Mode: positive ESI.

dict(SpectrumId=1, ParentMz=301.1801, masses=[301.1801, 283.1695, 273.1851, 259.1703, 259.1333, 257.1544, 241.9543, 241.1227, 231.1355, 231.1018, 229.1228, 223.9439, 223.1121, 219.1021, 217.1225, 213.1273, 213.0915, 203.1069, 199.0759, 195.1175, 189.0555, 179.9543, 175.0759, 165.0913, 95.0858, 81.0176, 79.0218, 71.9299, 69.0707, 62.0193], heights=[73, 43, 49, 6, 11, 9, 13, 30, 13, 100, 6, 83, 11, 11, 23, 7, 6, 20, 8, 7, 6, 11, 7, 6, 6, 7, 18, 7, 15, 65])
The ion is C19H25O3+. This scan alone may not settle the call.
Possible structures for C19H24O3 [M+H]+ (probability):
  Sageone, CC(C)c1cc2c(c(O)c1O)C1=C(CC2)C(C)(C)CCC1=O 13%
  CC(C)C1=C(O)C2=C(C(=O)C1=O)C1(C)CCCC(C)(C)C1=C2 4%
  CC1CCCC2(C)C1=C(O)C(=O)c1cc(C(C)C)c(O)cc12 3%
  something else 80%
Peak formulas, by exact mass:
  301.1801 = C19H25O3+ precursor
  283.1695 = C19H23O2+ (loss of H2O)
  273.1851 = C18H25O2+ (loss of CO)
  259.1703 = C17H23O2+ (loss of C2H2O)
  259.1333 = C16H19O3+ (loss of C3H6)
  257.1544 = C17H21O2+ (loss of C2H4O)
  241.1227 = C16H17O2+ (loss of C3H8O)
  231.1018 = C14H15O3+ (loss of C5H10)
  229.1228 = C15H17O2+ (loss of C4H8O)
  223.1121 = C16H15O+ (loss of C3H10O2)
  219.1021 = C13H15O3+ (loss of C6H10)
  217.1225 = C14H17O2+ (loss of C5H8O)
  213.1273 = C15H17O+ (loss of C4H8O2)
  213.0915 = C14H13O2+ (loss of C5H12O)
  203.1069 = C13H15O2+ (loss of C6H10O)
  199.0759 = C13H11O2+
  195.1175 = C15H15+
  189.0555 = C11H9O3+
  175.0759 = C11H11O2+
  165.0913 = C10H13O2+
  95.0858 = C7H11+
  69.0707 = C5H9+

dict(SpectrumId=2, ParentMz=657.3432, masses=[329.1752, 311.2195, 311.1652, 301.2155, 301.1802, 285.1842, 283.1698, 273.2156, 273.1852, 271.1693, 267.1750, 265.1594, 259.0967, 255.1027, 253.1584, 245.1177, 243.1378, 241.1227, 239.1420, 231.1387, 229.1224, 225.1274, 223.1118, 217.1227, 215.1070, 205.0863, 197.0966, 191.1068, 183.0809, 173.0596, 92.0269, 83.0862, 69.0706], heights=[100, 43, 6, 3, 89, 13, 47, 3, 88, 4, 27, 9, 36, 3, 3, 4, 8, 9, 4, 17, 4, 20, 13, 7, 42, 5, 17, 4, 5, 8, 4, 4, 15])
Possibly a dimer of the ion at 329.1752. Candidate ion formulas, none certain: C40H49O8+ (score 0.13, explains 90%); C41H45N4O4+ (score 0.08, explains 96%). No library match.

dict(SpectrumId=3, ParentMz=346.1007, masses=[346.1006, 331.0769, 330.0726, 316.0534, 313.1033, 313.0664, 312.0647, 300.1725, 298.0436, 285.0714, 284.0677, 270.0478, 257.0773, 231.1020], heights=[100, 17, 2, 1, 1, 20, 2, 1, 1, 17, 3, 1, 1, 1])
Best ion formula, uncertain: C18H17O7+. The selected precursor is its M+1 isotope peak.

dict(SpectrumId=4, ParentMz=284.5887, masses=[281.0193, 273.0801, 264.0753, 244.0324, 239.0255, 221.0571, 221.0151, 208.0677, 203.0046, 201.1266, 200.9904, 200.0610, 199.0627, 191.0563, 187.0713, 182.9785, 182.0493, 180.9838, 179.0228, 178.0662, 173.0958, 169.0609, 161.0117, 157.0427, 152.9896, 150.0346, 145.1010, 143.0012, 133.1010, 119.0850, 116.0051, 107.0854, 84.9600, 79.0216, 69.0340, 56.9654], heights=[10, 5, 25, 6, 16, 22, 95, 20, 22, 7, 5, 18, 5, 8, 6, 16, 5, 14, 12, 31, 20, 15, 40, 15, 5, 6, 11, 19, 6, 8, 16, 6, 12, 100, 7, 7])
Small ions: 69.0340 C4H5O+. No confident formula. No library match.

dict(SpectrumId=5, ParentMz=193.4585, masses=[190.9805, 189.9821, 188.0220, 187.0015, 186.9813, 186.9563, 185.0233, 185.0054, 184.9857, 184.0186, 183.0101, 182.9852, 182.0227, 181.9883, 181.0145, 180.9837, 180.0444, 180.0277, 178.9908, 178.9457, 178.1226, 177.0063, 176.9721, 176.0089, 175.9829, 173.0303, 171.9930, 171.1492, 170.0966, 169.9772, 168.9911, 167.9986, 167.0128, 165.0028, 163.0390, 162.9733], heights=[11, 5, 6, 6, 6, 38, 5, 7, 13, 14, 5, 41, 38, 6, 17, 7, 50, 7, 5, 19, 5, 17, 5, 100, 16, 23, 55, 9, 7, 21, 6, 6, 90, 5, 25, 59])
No confident formula. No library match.

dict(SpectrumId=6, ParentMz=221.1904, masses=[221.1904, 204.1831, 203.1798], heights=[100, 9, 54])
Best ion formula, uncertain: C15H25O+.
Peak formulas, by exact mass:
  221.1904 = C15H25O+ precursor
  203.1798 = C15H23+ (loss of H2O)

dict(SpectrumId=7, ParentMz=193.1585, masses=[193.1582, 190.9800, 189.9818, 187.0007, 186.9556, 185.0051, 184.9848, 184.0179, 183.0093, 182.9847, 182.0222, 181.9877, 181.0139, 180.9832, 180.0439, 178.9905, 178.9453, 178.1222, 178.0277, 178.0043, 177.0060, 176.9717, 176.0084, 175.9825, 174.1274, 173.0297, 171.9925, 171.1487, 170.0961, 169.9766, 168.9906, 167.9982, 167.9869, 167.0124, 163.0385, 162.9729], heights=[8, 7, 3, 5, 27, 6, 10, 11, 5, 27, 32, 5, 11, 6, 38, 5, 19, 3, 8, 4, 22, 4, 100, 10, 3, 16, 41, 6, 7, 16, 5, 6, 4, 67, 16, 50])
Best ion formula, uncertain: C13H21O+. Much of the strong signal is not assigned to this ion.

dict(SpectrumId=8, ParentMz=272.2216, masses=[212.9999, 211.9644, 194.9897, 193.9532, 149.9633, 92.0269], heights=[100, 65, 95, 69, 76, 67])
Best ion formula, uncertain: C15H30NO3+. Much of the strong signal is not assigned to this ion.

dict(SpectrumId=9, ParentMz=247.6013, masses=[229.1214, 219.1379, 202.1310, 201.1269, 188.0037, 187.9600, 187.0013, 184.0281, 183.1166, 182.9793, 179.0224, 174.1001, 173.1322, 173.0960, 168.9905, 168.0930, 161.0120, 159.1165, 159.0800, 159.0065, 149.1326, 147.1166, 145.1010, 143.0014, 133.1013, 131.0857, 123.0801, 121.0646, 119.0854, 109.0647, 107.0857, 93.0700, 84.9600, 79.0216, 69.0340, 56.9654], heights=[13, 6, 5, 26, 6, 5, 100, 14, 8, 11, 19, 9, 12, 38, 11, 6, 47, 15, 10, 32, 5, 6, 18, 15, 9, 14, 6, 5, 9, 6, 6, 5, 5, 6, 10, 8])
No confident formula. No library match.

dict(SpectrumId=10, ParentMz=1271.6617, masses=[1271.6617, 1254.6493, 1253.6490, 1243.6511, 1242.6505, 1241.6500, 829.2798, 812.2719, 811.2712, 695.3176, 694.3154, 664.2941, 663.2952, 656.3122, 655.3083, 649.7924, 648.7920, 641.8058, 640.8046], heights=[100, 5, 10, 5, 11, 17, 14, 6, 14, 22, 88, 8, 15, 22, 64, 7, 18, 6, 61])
The ion is C60H103O28+. This scan alone may not settle the call. Much of the strong signal is not assigned to this ion.

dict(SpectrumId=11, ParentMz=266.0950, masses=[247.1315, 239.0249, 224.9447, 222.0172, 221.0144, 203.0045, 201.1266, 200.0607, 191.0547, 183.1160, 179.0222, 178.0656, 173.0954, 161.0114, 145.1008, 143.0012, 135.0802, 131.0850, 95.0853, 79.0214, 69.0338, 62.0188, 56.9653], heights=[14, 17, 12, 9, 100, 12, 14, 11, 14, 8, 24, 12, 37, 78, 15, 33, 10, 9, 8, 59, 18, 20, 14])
Small ions: 145.1008 C11H13+, 135.0802 C9H11O+, 131.0850 C10H11+, 95.0853 C7H11+, 69.0338 C4H5O+. No confident formula. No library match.

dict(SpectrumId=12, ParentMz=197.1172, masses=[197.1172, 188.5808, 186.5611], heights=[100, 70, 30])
The ion is C11H17O3+. This scan alone may not settle the call.

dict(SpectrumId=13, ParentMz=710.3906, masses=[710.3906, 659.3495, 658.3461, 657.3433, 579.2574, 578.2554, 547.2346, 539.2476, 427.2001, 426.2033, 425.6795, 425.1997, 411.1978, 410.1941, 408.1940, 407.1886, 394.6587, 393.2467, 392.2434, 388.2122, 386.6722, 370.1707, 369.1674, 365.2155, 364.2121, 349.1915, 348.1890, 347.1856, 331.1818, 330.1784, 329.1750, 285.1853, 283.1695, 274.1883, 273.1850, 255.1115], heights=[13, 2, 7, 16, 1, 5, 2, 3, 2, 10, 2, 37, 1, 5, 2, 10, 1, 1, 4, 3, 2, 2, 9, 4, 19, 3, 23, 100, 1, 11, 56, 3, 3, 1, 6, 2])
Best ion formula, uncertain: C41H52N5O6+.
Peak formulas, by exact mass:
  710.3906 = C41H52N5O6+ precursor
  657.3433 = C41H45N4O4+ (loss of 2 H2O + NH3)
  578.2554 = C36H36NO6+
  425.1997 = C28H27NO3+•
  273.1850 = C18H25O2+

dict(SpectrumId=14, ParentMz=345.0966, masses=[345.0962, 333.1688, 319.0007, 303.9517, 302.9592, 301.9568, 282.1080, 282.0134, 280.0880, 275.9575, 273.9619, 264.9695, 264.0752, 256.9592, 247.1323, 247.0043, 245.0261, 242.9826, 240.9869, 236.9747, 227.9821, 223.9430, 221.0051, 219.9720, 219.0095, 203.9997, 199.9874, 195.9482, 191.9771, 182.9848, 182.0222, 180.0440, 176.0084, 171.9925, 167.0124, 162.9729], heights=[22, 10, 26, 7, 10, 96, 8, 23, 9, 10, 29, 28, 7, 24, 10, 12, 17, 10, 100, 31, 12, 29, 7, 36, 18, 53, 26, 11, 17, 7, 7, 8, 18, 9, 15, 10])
The ion is C18H17O7+. This scan alone may not settle the call. Much of the strong signal is not assigned to this ion.

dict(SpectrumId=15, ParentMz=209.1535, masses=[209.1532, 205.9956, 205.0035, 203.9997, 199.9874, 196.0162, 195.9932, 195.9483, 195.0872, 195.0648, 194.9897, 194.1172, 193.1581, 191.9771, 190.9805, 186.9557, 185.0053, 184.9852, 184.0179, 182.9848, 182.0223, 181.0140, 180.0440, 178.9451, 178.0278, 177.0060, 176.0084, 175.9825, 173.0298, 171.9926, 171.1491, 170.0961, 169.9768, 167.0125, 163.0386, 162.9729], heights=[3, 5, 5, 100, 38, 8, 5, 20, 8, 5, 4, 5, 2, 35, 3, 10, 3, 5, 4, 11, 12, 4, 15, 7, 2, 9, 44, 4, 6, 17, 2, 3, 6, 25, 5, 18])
Best ion formula, uncertain: C13H21O2+. Much of the strong signal is not assigned to this ion.

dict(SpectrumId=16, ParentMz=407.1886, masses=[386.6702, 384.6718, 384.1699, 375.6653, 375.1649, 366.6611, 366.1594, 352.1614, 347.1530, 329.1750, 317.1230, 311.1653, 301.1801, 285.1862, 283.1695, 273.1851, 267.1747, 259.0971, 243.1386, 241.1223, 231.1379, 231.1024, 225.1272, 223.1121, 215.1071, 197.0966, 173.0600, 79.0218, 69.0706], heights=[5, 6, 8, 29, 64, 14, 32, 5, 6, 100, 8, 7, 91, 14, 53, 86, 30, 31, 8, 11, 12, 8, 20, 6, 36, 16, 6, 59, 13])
Candidate ion formulas, none certain: C22H31O5S+ (score 0.12, explains 61%). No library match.
